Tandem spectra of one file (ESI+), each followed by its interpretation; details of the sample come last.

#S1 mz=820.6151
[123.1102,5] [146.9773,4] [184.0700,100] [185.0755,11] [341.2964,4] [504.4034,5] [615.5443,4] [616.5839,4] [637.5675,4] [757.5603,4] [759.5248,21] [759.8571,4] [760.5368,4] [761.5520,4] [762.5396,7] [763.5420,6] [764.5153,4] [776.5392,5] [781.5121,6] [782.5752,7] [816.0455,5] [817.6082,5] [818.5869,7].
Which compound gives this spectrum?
Best ion formula, uncertain: C48H87NO7P+. A better scan would help confirm this. RT = 10.5 min

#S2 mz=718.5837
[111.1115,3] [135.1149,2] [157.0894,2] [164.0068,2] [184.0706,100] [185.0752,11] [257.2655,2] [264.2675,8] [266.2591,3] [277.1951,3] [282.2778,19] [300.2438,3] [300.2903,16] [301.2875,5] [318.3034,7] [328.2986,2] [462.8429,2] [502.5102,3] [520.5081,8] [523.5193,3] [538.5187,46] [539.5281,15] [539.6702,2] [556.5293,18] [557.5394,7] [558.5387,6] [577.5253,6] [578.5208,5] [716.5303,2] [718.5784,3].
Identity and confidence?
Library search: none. Formula: undetermined. Mass differences fit C6H10O5 to 556.5293, C6H12O6 to 538.5187. RT = 10.5 min

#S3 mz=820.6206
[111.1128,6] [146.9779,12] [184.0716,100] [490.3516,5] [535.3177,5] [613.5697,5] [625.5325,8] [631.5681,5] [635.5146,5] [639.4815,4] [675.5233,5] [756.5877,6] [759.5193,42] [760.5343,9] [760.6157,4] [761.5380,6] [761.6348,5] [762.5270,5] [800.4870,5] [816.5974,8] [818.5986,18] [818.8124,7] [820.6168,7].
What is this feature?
Tentatively the lipid PC O-40:6 (C48H86NO7P, [M+H]+). A better scan would help confirm this. Confidence 0.69. RT = 10.4 min.
Assigned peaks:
- 820.6168 precursor
- 756.5877 C43H83NO7P+ loss of C5H4
- 635.5146 C39H72O4P+ loss of C9H15NO3
- 631.5681 C41H75O4+ loss of C7H12NO3P
- 535.3177 C30H48O6P+
- 184.0716 C5H15NO4P+

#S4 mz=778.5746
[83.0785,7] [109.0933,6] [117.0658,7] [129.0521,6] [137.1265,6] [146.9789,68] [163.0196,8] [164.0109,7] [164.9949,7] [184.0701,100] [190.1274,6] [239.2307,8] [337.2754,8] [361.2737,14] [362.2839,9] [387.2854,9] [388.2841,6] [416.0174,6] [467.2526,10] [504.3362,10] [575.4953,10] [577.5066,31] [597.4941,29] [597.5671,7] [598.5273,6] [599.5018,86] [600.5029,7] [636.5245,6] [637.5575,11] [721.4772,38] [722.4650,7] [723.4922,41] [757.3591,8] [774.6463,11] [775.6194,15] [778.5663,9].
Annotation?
Best ion formula, uncertain: C45H81NO7P+. RT = 10.5 min

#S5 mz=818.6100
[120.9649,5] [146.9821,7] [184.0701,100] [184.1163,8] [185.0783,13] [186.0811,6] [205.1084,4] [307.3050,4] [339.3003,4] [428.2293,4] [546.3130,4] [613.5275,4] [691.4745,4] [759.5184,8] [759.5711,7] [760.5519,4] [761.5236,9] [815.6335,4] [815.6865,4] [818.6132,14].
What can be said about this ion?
Best ion formula, uncertain: C48H85NO7P+. A better scan would help confirm this. RT = 10.5 min

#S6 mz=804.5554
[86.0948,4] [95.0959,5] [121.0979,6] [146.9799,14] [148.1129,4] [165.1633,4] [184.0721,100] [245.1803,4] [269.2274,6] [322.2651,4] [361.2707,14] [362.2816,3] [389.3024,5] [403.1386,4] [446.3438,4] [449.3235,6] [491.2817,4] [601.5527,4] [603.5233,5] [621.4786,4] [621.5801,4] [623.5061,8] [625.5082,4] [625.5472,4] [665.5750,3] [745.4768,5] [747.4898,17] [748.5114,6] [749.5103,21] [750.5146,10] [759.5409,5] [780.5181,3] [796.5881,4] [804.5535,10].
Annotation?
Ion C46H79NO8P+, likely [M+H]+ of C46H78NO8P; structure open. Confidence 0.83. RT = 10.4 min.
Assigned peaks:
- 804.5535 precursor
- 749.5103 C43H74O8P+ loss of C3H5N
- 747.4898 C43H72O8P+ loss of C3H7N
- 745.4768 C43H70O8P+ loss of C3H9N
- 623.5061 C41H67O4+ loss of C5H12NO4P
- 449.3235 C27H45O5+
- 389.3024 C25H41O3+
- 361.2707 C23H37O3+
- 269.2274 C20H29+
- 184.0721 C5H15NO4P+
- 86.0948 C5H12N+

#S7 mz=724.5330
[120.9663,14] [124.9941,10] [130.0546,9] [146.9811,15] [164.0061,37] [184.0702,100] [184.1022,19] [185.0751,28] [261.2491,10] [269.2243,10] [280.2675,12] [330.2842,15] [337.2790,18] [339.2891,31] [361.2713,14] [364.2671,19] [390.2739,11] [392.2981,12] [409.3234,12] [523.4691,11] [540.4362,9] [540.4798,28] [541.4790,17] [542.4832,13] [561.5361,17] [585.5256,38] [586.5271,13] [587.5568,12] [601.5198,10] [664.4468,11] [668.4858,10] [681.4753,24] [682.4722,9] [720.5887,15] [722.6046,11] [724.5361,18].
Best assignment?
Best ion formula, uncertain: C41H75NO7P+. A better scan would help confirm this. RT = 10.5 min

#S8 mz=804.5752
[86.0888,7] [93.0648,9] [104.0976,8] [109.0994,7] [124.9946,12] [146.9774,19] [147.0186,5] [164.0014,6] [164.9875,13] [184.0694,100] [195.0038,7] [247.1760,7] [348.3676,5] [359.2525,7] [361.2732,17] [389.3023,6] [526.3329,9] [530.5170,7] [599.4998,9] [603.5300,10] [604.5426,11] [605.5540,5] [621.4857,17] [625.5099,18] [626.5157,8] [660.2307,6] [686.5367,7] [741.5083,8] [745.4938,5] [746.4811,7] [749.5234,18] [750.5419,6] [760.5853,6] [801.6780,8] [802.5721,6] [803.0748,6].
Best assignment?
Best ion formula, uncertain: C43H83NO10P+. RT = 10.3 min

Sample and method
Organism or sample type: Homo sapiens
MS platform: maXis
Preparation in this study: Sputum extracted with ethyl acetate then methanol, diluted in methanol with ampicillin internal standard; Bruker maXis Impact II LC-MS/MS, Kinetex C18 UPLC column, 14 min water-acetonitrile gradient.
Material: sputum
Extract: ethyl acetate and methanol
Clinical group: cystic fibrosis
Method: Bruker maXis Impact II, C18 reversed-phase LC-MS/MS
Data set: Longitudinal CF Sputum Samples
